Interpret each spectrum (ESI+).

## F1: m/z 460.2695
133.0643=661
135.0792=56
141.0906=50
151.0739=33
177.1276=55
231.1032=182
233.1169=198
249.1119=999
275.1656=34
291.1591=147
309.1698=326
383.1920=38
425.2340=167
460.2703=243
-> Ion C26H38NO6+, likely [M+NH4]+ of C26H34O6; structure open. Estimated probability 0.82. Retention 1.3 min.
Fragment ions: m/z 133.0643 C9H9O+; m/z 141.0906 C8H13O2+; m/z 177.1276 C12H17O+; m/z 231.1032 C17H13N+•; m/z 233.1169 C14H17O3+; m/z 249.1119 C14H17O4+; m/z 291.1591 C17H23O4+ (loss of C9H15NO2); m/z 309.1698 C17H25O5+ (loss of C9H13NO); m/z 460.2703 C26H38NO6+ (precursor)

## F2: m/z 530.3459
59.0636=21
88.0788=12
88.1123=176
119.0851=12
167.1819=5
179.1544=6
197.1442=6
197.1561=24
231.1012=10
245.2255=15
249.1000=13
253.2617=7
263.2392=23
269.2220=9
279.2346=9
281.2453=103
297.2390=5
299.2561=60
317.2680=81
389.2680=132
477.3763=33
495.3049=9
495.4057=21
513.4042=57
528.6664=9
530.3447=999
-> Fragments with one fitting formula: 119.0851 C9H11+, 88.1123 C5H14N+. Retention 1.3 min.

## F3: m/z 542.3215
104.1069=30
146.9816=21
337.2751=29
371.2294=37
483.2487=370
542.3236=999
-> Ion C26H50NNaO7P+, likely [M+Na]+ of C26H50NO7P; structure open. Likely class: Glycerophospholipids. Estimated probability 0.96. Retention 1.3 min.
Fragment ions: m/z 104.1069 C5H14NO+; m/z 146.9816 C2H5NaO4P+; m/z 483.2487 C23H41NaO7P+ (loss of C3H9N); m/z 542.3236 C26H50NNaO7P+ (precursor)

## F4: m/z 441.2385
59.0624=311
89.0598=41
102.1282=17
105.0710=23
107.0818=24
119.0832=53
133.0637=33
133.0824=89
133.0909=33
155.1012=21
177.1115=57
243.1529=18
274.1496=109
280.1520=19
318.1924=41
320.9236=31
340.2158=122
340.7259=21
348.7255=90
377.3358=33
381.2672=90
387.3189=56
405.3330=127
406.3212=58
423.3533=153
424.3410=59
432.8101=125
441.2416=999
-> Fragments with one fitting formula: 102.1282 C6H16N+, 89.0598 C4H9O2+. Retention 1.3 min.

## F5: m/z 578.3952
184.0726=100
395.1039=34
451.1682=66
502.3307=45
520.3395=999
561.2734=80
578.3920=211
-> Formula candidates: C35H52N3O4+ (score 0.16, explains 64%). Retention 1.3 min.

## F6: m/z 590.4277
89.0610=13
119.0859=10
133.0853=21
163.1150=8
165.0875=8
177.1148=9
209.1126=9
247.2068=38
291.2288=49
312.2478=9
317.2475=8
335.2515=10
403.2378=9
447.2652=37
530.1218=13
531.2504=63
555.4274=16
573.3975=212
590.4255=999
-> [M+NH4]+ of C31H56O9; best candidate, uncertain: CCCCCCCCCc1ccc(OCCOCCOCCOCCOCCOCCOCCOCCO)cc1. This scan alone may not settle the call. Estimated probability 0.55. Retention 1.4 min.
Chance of each structure for C31H56O9 [M+NH4]+: CCCCCCCCCc1ccc(OCCOCCOCCOCCOCCOCCOCCOCCO)cc1 0.55; CCCCC(CCCC)c1ccc(OCCOCCOCCOCCOCCOCCOCCOCCO)cc1 0.03; none of these 0.42
Fragment ions: m/z 119.0859 C9H11+; m/z 573.3975 C31H57O9+ (loss of NH3); m/z 590.4255 C31H60NO9+ (precursor)

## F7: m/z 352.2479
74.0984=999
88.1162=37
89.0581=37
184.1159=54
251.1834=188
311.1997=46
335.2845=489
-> The ion is C20H34NO4+. This scan alone may not settle the call. Retention 1.4 min.

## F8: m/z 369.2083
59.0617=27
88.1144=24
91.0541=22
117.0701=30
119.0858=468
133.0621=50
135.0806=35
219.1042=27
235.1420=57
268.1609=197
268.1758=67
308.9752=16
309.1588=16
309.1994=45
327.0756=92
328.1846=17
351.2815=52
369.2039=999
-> Fragments with one fitting formula: 135.0806 C9H11O+, 119.0858 C9H11+, 117.0701 C9H9+. Retention 1.4 min.

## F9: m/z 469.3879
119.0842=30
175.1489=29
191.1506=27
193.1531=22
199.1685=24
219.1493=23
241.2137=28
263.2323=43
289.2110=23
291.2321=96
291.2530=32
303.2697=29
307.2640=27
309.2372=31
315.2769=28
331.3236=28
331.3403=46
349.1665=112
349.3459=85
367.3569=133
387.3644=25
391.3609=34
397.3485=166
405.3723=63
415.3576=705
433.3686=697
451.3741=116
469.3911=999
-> Formula candidates: C28H53O5+ (score 0.91, explains 46%). The first would be C28H52O5 as [M+H]+. If C28H53O5+: main product ions: 433.3686 C28H49O3+, 415.3576 C28H47O2+, 405.3723 C27H49O2+, 367.3569 C24H47O2+, 349.3459 C24H45O+, 291.2530 C16H35O4+. Retention 1.4 min.

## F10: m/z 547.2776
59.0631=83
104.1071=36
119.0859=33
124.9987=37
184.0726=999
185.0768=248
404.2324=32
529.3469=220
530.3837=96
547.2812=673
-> Formula candidates: C25H44N2O9P+ (score 0.25, explains 66%); C30H40N2NaO6+ (score 0.12, explains 66%). Retention 1.4 min.

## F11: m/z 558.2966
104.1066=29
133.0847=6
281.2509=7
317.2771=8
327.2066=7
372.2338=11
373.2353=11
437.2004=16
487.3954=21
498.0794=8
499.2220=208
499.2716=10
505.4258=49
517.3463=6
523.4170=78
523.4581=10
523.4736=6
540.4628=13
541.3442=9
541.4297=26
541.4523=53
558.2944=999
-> Mass differences fit C3H9N to 499.2220. Fragments with one fitting formula: 104.1066 C5H14NO+. Retention 1.4 min.

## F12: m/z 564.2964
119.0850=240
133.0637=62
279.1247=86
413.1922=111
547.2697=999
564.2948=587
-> Ion formula probably C33H42NO7+. Estimated probability 0.57. Retention 1.4 min.
Fragment ions: m/z 119.0850 C9H11+; m/z 133.0637 C9H9O+; m/z 547.2697 C33H39O7+ (loss of NH3); m/z 564.2948 C33H42NO7+ (precursor)

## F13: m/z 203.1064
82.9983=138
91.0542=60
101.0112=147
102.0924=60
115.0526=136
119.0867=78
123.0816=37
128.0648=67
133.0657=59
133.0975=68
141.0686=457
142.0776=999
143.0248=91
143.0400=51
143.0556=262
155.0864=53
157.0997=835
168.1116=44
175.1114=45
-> Ion formula probably C13H15O2+. This spectrum alone may not be enough to confirm it. Retention 1.5 min.

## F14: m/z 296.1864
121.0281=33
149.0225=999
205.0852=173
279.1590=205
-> [M+NH4]+ of C16H22O4; probably Dibutyl phthalate, CCCCOC(=O)c1ccccc1C(=O)OCCCC or a near isomer. Likely class: Benzene and substituted derivatives. Estimated probability 0.90. Retention 1.5 min.
Chance of each structure for C16H22O4 [M+NH4]+: Dibutyl phthalate, CCCCOC(=O)c1ccccc1C(=O)OCCCC 0.45; Diisobutyl phthalate, CC(C)COC(=O)c1ccccc1C(=O)OCC(C)C 0.03; none of these 0.52
Fragment ions: m/z 149.0225 C8H5O3+ (loss of C8H21NO); m/z 279.1590 C16H23O4+ (loss of NH3)

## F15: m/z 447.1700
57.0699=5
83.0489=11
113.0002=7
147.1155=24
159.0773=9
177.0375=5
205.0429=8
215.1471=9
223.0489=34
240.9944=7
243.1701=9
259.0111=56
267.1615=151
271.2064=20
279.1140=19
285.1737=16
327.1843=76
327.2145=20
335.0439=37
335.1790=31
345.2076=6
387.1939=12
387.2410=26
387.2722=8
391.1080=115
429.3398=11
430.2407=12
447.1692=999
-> Mass differences fit C4H8 to 391.1080. Fragments with one fitting formula: 83.0489 C5H7O+. Retention 1.5 min.

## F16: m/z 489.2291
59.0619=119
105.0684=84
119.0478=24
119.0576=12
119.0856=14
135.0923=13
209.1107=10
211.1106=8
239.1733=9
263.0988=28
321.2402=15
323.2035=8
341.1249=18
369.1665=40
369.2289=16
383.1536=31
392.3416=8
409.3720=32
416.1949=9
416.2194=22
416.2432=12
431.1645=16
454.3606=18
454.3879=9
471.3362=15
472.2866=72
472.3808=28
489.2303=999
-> Fragments with one fitting formula: 119.0856 C9H11+. Retention 1.5 min.

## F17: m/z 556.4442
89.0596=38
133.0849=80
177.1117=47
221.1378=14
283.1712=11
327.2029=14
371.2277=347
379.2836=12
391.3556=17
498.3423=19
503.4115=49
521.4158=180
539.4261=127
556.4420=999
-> [M+NH4]+ of C28H58O9; a weak lead is Octaethylene glycol monododecyl ether, CCCCCCCCCCCCOCCOCCOCCOCCOCCOCCOCCOCCO or something close to it. Likely class: Organooxygen compounds. Estimated probability 0.60. Retention 1.5 min.
Chance of each structure for C28H58O9 [M+NH4]+: Octaethylene glycol monododecyl ether, CCCCCCCCCCCCOCCOCCOCCOCCOCCOCCOCCOCCO 0.60; CCCCCCCCCCC(C)OCCOCCOCCOCCOCCOCCOCCOCCO (in silico) 0.03; none of these 0.37
Fragment ions: m/z 89.0596 C4H9O2+; m/z 133.0849 C6H13O3+; m/z 177.1117 C8H17O4+; m/z 371.2277 C16H35O9+ (loss of C12H27N); m/z 391.3556 C26H47O2+ (loss of C2H15NO7); m/z 556.4420 C28H62NO9+ (precursor)

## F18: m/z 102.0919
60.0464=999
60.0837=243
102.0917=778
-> Ion formula probably C5H12NO+. Retention 1.5 min.

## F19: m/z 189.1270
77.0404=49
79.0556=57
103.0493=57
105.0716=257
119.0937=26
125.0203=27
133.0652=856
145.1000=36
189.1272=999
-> Ion formula probably C13H17O+. This spectrum alone may not be enough to confirm it. Estimated probability 0.83. Retention 1.5 min.
Fragment ions: m/z 133.0652 C9H9O+ (loss of C4H8); m/z 145.1000 C11H13+ (loss of C2H4O); m/z 189.1272 C13H17O+ (precursor)

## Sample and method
Study organism: Homo sapiens
Sample metadata: clinical group: Pre-diabetic; method: reversed-phase LC-MS QTOF positive mode; neuropathy: Neuropathy
Data set: Metabolomics Workbench ST000744 - GNPS - Metabolomics of intensive weight management clinic (IWMC) weight loss
